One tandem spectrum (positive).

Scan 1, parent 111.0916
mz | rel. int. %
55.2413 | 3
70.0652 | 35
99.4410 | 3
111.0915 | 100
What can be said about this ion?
The ion is C6H11N2+. This scan alone may not settle the call. Retention 364 s.
Peak formulas, by exact mass: 111.0915 = precursor; 70.0652 = C4H8N+

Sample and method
Instrument: Q Exactive
Sample: run type: pooled QC; method: positive mode, MS2
Dataset: "BeerOmics" Cold Spring Harbor metabolomics course
